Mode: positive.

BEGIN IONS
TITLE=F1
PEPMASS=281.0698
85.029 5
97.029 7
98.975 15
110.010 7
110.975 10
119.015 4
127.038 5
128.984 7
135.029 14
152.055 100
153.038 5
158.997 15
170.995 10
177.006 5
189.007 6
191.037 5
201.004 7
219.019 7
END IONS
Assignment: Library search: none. No formula scored well. It comes off at 0.4 min.

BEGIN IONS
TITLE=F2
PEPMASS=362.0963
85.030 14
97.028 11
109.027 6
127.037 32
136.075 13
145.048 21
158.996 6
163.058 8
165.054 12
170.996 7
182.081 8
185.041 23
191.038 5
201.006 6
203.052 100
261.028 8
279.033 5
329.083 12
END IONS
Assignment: Likely formula C14H17N3O7 ([M+Na]+, ion C14H17N3NaO7+). This ion alone may not settle the call. (p = 0.79). It comes off at 0.3 min.

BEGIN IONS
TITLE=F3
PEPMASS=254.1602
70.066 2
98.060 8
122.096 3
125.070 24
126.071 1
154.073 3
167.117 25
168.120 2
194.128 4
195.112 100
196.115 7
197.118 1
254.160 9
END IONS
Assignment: Fragment formulas: 195.112 C10H15N2O2+, 125.070 C6H9N2O+, 98.060 C5H8NO+. Tentatively Verpacamide A, NC(N)=NCCCC1NC(=O)C2CCCN2C1=O or a related isomer (C11H19N5O2, [M+H]+). Likely class: Carboxylic acids and derivatives. (p = 0.68). It comes off at 0.4 min.
Chance of each structure for C11H19N5O2 [M+H]+: Verpacamide A, NC(N)=NCCCC1NC(=O)C2CCCN2C1=O: 0.68 | not listed: 0.32

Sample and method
Source given for the study: food metagenome
MS platform: maXis
Study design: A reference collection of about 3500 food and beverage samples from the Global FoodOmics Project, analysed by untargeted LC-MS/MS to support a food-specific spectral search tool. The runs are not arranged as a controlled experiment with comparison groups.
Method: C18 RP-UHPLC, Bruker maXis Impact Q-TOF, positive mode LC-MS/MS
Extract: ethanol
Material: food and beverage
Study: Global Foodomics dataset 3500
